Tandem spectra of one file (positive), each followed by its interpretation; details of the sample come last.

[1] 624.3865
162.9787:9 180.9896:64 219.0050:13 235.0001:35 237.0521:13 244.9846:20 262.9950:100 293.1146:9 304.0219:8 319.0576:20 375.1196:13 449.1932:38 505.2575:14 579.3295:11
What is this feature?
Losses from the precursor: C2H7N to 579.3295. Fragment formulas: 319.0576 C12H16O8P+, 262.9950 C8H8O8P+, 244.9846 C8H6O7P+, 237.0521 C8H14O6P+, 235.0001 C7H8O7P+, 180.9896 C4H6O6P+. Best ion formula, uncertain: C30H59NO10P+. RT 8.2 min.

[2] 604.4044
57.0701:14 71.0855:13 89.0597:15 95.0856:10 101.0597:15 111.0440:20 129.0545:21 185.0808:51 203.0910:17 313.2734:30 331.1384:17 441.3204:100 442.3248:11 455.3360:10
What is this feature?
Best ion formula, uncertain: C31H58NO10+. RT 8.3 min.

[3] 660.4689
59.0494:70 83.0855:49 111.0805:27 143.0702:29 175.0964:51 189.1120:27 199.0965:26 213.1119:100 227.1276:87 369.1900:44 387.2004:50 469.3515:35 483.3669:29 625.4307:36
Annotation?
Losses from the precursor: H2O + NH3 to 625.4307. Fragment formulas: 227.1276 C12H19O4+, 213.1119 C11H17O4+, 175.0964 C8H15O4+, 59.0494 C3H7O+. Best ion formula, uncertain: C35H66NO10+. RT 8.8 min.

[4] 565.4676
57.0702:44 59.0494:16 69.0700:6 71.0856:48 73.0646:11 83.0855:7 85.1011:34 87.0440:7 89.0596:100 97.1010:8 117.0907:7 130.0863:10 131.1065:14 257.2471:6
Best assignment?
Fragment formulas: 131.1065 C7H15O2+, 85.1011 C6H13+, 73.0646 C4H9O+, 71.0856 C5H11+, 59.0494 C3H7O+, 57.0702 C4H9+. C31H65O8+; most likely C31H64O8 as [M+H]+. No structure assigned. Class: Organooxygen compounds. RT 8.9 min.
Possible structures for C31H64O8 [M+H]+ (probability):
- CCCCCCCCCCCCCOCC(C)OCC(C)OCC(C)OCC(C)OCCOCCOCCO 0.22
- CCCCCCCCCCCCOCC(C)OCC(C)OCC(C)OCC(C)OCC(C)OCCOCCO 0.09
- CCCCCCCCCCCCCCOCC(C)OCC(C)OCC(C)OCCOCCOCCOCCO 0.04
- CCCCCCCCCCCCCCCOCC(C)OCC(C)OCCOCCOCCOCCOCCO 0.03
- not listed 0.62

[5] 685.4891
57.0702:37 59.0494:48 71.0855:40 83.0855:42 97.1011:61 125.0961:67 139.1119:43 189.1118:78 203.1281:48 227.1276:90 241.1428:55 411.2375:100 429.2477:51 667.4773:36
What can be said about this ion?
Losses from the precursor: H2O to 667.4773. Best ion formula, uncertain: C38H69O10+. This ion alone may not settle the call. RT 9.2 min.

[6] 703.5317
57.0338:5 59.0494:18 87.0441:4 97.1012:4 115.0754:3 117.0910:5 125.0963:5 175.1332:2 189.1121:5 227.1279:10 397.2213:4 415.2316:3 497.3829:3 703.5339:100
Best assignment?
Tentatively CCCCCCCCCCCCCCOCC(C)OCC(C)OCC(C)OCC(C)OCC(C)OCCOCCOCCOCCO or a related isomer (C37H76O10, [M+Na]+). Class: Organooxygen compounds. This ion alone may not settle the call. RT 9.3 min.

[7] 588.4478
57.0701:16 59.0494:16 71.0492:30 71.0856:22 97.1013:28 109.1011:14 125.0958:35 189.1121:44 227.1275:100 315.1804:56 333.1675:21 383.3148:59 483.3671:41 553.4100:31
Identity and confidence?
Losses from the precursor: H2O + NH3 to 553.4100. Fragments: 383.3148 C23H43O4+, 315.1804 C16H27O6+, 227.1275 C12H19O4+. Best ion formula, uncertain: C32H62NO8+. RT 9.4 min.

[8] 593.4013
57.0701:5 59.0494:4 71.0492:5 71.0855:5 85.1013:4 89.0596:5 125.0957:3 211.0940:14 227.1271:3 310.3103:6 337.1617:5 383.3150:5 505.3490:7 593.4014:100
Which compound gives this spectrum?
Best ion formula, uncertain: C32H58NaO8+. RT 9.4 min.

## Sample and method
Source given for the study: built environment
Acquired on: Q Exactive
Sample: surface location: dining_area_table; extract: 50% ethanol; setting: research building; material: wood surface swab; method: C18 positive ESI Q Exactive Plus
Study: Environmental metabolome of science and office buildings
Keywords: built environment
